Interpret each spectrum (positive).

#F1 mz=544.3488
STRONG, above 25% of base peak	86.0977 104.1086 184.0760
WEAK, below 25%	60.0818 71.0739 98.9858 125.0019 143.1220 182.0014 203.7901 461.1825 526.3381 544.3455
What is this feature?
Fragments with one fitting formula: 86.0977 C5H12N+, 60.0818 C3H10N+. Elutes at 7.4 min.

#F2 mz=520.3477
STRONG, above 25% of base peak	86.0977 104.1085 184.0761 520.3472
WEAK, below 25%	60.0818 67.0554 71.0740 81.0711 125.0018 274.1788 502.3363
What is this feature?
Fragments with one fitting formula: 86.0977 C5H12N+, 60.0818 C3H10N+. Elutes at 7.5 min.

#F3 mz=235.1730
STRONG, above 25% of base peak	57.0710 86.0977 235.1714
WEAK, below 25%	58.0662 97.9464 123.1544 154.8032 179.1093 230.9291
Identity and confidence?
Precursor loses C4H8 to 179.1093. Fragments with one fitting formula: 57.0710 C4H9+. Elutes at 7.5 min.

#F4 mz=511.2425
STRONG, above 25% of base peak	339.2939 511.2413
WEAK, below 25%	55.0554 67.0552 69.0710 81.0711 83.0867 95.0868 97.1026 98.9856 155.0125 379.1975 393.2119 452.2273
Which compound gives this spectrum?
Precursor loses C5H8O4 to 379.1975. Fragments with one fitting formula: 83.0867 C6H11+, 81.0711 C6H9+, 69.0710 C5H9+, 67.0552 C5H7+, 55.0554 C4H7+. Elutes at 7.5 min.

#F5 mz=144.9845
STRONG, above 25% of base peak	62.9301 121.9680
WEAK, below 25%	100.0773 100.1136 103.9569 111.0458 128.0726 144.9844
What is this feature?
Likely inorganic or metal-containing ion. Elutes at 7.5 min.

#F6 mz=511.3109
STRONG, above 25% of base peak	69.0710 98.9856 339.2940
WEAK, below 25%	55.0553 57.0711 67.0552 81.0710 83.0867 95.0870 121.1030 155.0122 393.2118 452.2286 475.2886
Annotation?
Fragments with one fitting formula: 83.0867 C6H11+, 81.0710 C6H9+, 69.0710 C5H9+, 67.0552 C5H7+, 55.0553 C4H7+. Elutes at 7.5 min.

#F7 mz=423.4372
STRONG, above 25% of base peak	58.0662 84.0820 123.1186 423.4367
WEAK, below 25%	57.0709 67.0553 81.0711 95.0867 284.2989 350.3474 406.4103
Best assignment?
Fragments with one fitting formula: 84.0820 C5H10N+, 81.0711 C6H9+, 58.0662 C3H8N+, 57.0709 C4H9+. Commonly read as 84.0820 (lysine or pipecolate immonium), though other structures fit. Elutes at 7.5 min.

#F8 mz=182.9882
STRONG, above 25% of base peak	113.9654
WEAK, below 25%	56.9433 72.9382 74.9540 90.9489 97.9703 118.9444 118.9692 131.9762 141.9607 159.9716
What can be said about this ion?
Likely inorganic or metal-containing ion. Elutes at 7.6 min.

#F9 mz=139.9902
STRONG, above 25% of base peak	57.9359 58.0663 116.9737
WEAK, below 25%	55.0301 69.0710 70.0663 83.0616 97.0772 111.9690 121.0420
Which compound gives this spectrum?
Likely inorganic or metal-containing ion. This scan alone may not settle the call. Elutes at 7.6 min.

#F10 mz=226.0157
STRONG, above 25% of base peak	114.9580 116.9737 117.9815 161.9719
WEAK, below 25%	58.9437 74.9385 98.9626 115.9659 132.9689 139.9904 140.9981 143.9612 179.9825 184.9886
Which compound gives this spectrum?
Likely inorganic or metal-containing ion. Elutes at 7.6 min.

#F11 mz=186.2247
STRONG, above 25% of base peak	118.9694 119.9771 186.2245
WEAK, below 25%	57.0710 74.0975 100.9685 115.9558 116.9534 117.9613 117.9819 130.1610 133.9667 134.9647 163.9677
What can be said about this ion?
Precursor loses C4H8 to 130.1610. Elutes at 7.6 min.

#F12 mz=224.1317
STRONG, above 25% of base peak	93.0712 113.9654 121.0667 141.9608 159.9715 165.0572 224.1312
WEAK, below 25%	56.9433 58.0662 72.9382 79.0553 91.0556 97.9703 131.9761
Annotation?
Precursor loses C3H9N to 165.0572. Fragments with one fitting formula: 58.0662 C3H8N+. Elutes at 7.6 min.

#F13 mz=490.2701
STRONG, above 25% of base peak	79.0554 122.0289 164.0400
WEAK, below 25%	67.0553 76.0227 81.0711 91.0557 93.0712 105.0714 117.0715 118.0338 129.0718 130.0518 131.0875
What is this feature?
Fragments with one fitting formula: 93.0712 C7H9+, 81.0711 C6H9+, 79.0554 C6H7+, 67.0553 C5H7+. Elutes at 7.6 min.

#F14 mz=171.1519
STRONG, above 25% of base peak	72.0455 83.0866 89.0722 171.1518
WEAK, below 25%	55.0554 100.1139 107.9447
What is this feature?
Fragments with one fitting formula: 89.0722 C3H9N2O+, 83.0866 C6H11+, 72.0455 C3H6NO+, 55.0554 C4H7+. Elutes at 7.7 min.

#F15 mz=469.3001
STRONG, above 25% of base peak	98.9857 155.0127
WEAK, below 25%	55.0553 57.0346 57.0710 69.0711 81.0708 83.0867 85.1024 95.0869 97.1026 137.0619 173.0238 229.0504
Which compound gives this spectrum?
Fragments with one fitting formula: 83.0867 C6H11+, 69.0711 C5H9+, 57.0346 C3H5O+, 55.0553 C4H7+. Elutes at 7.7 min.

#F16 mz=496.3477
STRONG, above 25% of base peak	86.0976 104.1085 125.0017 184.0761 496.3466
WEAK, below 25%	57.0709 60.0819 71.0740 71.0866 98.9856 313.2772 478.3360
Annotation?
Fragments with one fitting formula: 86.0976 C5H12N+, 60.0819 C3H10N+. Elutes at 7.7 min.

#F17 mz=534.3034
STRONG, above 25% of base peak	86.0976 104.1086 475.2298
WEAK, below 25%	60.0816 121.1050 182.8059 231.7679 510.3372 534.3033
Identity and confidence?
Precursor loses C3H9N to 475.2298. Fragments with one fitting formula: 86.0976 C5H12N+, 60.0816 C3H10N+. Commonly read as 86.0976 (leucine or isoleucine immonium), though other structures fit. Elutes at 7.7 min.

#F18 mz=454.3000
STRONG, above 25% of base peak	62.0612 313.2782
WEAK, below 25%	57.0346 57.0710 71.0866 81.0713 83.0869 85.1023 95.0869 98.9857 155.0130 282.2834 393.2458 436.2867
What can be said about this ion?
Ranked ion formulas (unconfirmed): C25H44NO4S+, score 0.69. Top candidate: [M+H]+ of C25H43NO4S. Assuming C25H44NO4S+: main product ions: 62.0612 C2H8NO+, 57.0710 C4H9+. Elutes at 7.7 min.

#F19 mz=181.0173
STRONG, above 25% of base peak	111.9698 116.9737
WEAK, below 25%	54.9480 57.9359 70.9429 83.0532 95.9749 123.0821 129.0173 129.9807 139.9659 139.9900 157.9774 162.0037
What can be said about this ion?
Likely inorganic or metal-containing ion. Elutes at 7.7 min.

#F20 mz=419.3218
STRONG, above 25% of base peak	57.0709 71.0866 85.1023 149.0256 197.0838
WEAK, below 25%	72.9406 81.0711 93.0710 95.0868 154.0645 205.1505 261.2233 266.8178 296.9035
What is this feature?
Fragments with one fitting formula: 95.0868 C7H11+, 85.1023 C6H13+, 81.0711 C6H9+, 71.0866 C5H11+, 57.0709 C4H9+. Elutes at 7.7 min.

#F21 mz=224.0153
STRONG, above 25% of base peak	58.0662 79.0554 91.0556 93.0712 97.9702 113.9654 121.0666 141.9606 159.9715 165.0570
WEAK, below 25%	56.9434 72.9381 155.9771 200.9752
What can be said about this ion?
Not annotated. Elutes at 7.7 min.

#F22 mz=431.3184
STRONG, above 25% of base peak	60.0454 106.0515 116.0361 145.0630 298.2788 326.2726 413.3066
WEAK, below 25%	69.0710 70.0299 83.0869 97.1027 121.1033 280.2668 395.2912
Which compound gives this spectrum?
Precursor loses H2O to 413.3066. Fragments with one fitting formula: 70.0299 C3H4NO+, 69.0710 C5H9+, 60.0454 C2H6NO+. Elutes at 7.7 min.

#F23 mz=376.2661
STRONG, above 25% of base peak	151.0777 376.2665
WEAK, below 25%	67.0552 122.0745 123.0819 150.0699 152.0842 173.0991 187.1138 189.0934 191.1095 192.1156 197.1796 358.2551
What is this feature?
Precursor loses H2O to 358.2551. Fragments with one fitting formula: 67.0552 C5H7+. Elutes at 7.8 min.

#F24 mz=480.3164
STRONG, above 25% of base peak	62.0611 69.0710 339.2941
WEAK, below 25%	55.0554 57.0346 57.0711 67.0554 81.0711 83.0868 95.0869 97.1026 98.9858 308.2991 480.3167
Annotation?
Fragments with one fitting formula: 83.0868 C6H11+, 81.0711 C6H9+, 69.0710 C5H9+, 62.0611 C2H8NO+, 55.0554 C4H7+. Elutes at 7.8 min.

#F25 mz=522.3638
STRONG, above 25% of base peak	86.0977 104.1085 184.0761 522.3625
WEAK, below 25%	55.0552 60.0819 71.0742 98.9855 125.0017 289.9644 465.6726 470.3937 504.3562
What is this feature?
Fragments with one fitting formula: 86.0977 C5H12N+, 60.0819 C3H10N+. Elutes at 7.8 min.

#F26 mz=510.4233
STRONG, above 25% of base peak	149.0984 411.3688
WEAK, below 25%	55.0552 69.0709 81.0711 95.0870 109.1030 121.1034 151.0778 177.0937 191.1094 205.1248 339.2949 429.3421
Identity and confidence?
Fragments with one fitting formula: 81.0711 C6H9+, 69.0709 C5H9+. Elutes at 7.8 min.

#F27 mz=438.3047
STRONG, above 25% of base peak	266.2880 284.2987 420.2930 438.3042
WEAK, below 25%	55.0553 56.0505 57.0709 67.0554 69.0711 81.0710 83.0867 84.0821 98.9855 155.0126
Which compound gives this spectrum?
Precursor loses H2O to 420.2930. Fragments with one fitting formula: 83.0867 C6H11+, 81.0710 C6H9+, 69.0711 C5H9+, 56.0505 C3H6N+, 55.0553 C4H7+. Elutes at 7.8 min.

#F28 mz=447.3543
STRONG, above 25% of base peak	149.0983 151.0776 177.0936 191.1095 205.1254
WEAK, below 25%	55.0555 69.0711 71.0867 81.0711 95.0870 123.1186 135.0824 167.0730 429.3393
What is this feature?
Fragments with one fitting formula: 81.0711 C6H9+, 71.0867 C5H11+, 69.0711 C5H9+, 55.0555 C4H7+. Elutes at 7.8 min.

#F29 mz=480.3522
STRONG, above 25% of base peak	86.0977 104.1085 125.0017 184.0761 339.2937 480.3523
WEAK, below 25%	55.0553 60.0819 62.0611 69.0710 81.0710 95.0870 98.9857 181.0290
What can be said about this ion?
Fragments with one fitting formula: 86.0977 C5H12N+, 81.0710 C6H9+, 69.0710 C5H9+, 62.0611 C2H8NO+, 60.0819 C3H10N+. Elutes at 7.8 min.

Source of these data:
Organism or sample type: Mus musculus
Instrument: Q Exactive
Project: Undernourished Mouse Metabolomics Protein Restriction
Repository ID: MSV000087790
